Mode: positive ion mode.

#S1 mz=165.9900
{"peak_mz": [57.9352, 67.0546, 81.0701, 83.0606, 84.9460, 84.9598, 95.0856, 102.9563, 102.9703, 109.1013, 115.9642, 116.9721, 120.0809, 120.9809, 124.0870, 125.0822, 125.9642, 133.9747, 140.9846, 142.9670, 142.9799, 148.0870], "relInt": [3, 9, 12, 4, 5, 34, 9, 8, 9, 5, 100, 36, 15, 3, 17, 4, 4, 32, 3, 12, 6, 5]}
Reads as inorganic or metal-containing ion. RT 447 s.

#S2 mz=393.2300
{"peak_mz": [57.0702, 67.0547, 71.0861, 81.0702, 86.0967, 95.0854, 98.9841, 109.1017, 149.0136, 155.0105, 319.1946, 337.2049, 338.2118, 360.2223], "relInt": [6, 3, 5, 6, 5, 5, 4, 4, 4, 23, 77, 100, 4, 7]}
By mass alone: 81.0702 C6H9+, 57.0702 C4H9+. No formula scored well. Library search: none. RT 447 s.

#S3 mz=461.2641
{"peak_mz": [61.0148, 63.9416, 126.0228, 148.9976, 151.0749, 198.8321, 313.2726, 385.4131, 461.2649], "relInt": [5, 4, 5, 48, 7, 5, 12, 6, 100], "annotation": ["", "", "", "C2H7NaO4P+", "C9H11O2+", "", "", "", "C21H43NaO7P+ precursor"]}
Tentatively CCCCCCCCCCCCCCCC(=O)OCC(O)COP(=O)(O)OCC or a related isomer (C21H43O7P, [M+Na]+). This scan alone may not settle the call. RT 447 s.
Possible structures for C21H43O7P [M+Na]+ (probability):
  CCCCCCCCCCCCCCCC(=O)OCC(O)COP(=O)(O)OCC, p=31%
  CCCCCCCCCCCCCCCC(=O)OCC(O)COP(=O)(OC)OC, p=9%
  something else, p=60%

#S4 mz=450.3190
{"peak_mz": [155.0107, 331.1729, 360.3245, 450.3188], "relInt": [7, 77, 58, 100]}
Best ion formula, uncertain: C24H45NNaO5+. This scan alone may not settle the call. RT 448 s.

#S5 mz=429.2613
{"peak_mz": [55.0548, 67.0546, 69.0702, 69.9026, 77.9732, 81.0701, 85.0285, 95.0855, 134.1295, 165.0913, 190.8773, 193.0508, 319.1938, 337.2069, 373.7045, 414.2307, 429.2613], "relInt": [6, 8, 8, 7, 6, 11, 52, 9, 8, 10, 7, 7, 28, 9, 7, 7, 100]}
By mass alone: 165.0913 C10H13O2+, 134.1295 C5H16N3O+, 95.0855 C7H11+, 85.0285 C4H5O2+, 81.0701 C6H9+, 69.0702 C5H9+, 67.0546 C5H7+, 55.0548 C4H7+. No formula scored well. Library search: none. RT 448 s.

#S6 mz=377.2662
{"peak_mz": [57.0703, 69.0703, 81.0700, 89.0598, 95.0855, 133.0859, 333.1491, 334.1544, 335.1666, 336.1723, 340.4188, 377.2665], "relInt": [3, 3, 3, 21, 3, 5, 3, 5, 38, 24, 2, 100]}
Composition C21H38NaO4+; not identified further. Another ion of the same compound would help confirm this. RT 449 s.

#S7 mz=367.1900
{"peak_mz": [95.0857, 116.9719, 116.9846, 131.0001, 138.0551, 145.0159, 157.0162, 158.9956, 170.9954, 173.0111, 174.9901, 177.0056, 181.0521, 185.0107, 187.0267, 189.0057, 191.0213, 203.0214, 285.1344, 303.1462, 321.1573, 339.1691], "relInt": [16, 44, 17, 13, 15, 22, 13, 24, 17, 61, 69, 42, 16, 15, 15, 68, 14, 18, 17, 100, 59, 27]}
By mass alone: 138.0551 C7H8NO2+, 95.0857 C7H11+. No formula scored well. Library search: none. RT 450 s.

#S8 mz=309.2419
{"peak_mz": [67.0546, 69.0703, 79.0544, 81.0338, 81.0700, 93.0700, 95.0493, 95.0854, 97.1014, 105.0700, 107.0854, 109.1015, 119.0856, 121.1015, 125.0961, 133.1016, 147.1169, 151.1119, 161.1328, 179.1431, 241.1956, 277.2164], "relInt": [36, 31, 23, 20, 31, 45, 31, 25, 19, 17, 31, 21, 14, 15, 22, 20, 21, 57, 19, 17, 15, 100], "annotation": ["C5H7+", "C5H9+", "C6H7+", "C5H5O+", "C6H9+", "C7H9+", "C6H7O+", "C7H11+", "C7H13+", "C8H9+", "C8H11+", "C8H13+", "C9H11+", "C9H13+", "C8H13O+", "C10H13+", "C11H15+", "C10H15O+", "C12H17+", "C12H19O+", "C18H25+ (loss of CH8O3)", "C18H29O2+ (loss of CH4O)"]}
Likely the lipid FA 18:3;O methyl ester (C19H32O3, [M+H]+). RT 450 s.

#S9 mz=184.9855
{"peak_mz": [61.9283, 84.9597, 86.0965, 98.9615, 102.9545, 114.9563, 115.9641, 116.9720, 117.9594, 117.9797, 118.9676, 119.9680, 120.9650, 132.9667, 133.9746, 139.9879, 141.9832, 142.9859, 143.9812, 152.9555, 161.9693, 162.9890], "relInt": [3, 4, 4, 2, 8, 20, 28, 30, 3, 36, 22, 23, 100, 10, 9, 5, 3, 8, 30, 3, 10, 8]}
Reads as inorganic or metal-containing ion. This scan alone may not settle the call. RT 451 s.

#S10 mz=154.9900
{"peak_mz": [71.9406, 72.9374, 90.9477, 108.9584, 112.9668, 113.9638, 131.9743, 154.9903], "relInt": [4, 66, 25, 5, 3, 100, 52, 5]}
Reads as inorganic or metal-containing ion. RT 452 s.

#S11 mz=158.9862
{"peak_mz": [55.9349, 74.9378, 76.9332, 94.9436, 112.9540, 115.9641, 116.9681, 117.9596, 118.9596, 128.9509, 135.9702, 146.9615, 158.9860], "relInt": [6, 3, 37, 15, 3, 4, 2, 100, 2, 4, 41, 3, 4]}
Reads as inorganic or metal-containing ion. RT 453 s.

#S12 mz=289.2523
{"peak_mz": [67.0547, 79.0545, 81.0700, 91.0542, 93.0700, 95.0856, 107.0856, 109.1013, 119.0853, 121.1014, 123.1167, 131.0853, 133.1013, 135.1169, 149.1322, 173.1324, 177.1643, 187.1483, 191.1797, 205.1949, 271.2421, 289.2531], "relInt": [22, 29, 34, 9, 47, 45, 27, 26, 12, 62, 11, 22, 9, 35, 14, 9, 23, 11, 14, 10, 59, 100], "annotation": ["C5H7+", "C6H7+", "C6H9+", "C7H7+", "C7H9+", "C7H11+", "C8H11+", "C8H13+", "C9H11+", "C9H13+", "C9H15+", "C10H11+", "C10H13+", "C10H15+", "C11H17+", "C13H17+", "C13H21+", "C14H19+", "C14H23+ (loss of C6H10O)", "C15H25+ (loss of C5H8O)", "C20H31+ (loss of H2O)", "C20H33O+ precursor"]}
Ion C20H33O+, likely [M+H-H2O]+ of C20H34O2; structure open. Class: Fatty Acyls. RT 454 s.

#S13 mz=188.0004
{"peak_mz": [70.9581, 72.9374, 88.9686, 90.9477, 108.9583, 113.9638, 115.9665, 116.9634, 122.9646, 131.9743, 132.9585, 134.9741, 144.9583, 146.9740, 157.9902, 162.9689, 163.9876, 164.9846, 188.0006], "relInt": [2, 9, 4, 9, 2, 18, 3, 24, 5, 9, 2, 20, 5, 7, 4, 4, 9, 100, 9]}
Reads as inorganic or metal-containing ion. RT 454 s.

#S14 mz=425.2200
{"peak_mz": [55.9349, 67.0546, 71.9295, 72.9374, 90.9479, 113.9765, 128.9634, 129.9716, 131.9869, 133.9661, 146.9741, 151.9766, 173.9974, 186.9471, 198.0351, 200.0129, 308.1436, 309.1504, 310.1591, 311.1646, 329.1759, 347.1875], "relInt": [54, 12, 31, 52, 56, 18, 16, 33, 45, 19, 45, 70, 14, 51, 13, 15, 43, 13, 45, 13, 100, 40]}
By mass alone: 67.0546 C5H7+. No formula scored well. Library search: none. RT 456 s.

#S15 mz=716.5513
{"peak_mz": [57.0702, 71.0858, 72.9373, 73.0649, 87.0442, 89.0598, 90.0960, 90.9482, 133.0861, 177.1120, 204.8208, 210.8015, 219.1929, 264.8056, 310.1575, 313.2738, 314.2767, 329.1763, 618.2303], "relInt": [3, 3, 2, 3, 11, 100, 3, 2, 65, 21, 3, 3, 3, 3, 4, 6, 6, 5, 3], "annotation": ["", "", "", "", "C4H7O2+", "C4H9O2+", "", "", "C6H13O3+", "C8H17O4+", "", "", "", "", "", "C19H37O3+", "", "C20H25O4+", ""]}
Ion C36H78NO12+, likely [M+NH4]+ of C36H74O12; structure open. RT 456 s.
Possible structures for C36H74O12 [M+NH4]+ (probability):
  CCCCCCCCCCCCCCOCCOCCOCCOCCOCCOCCOCCOCCOCCOCCOCCO, p=46%
  something else, p=54%

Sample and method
Source: Mus musculus
Acquired on: Q Exactive
Study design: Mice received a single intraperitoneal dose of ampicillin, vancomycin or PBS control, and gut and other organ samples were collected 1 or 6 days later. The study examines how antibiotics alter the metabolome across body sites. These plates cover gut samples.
Extract: methanol-water (1:1)
Material: ileum
Method: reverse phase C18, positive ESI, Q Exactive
Study: ABX 3D Mouse Plates 1-16
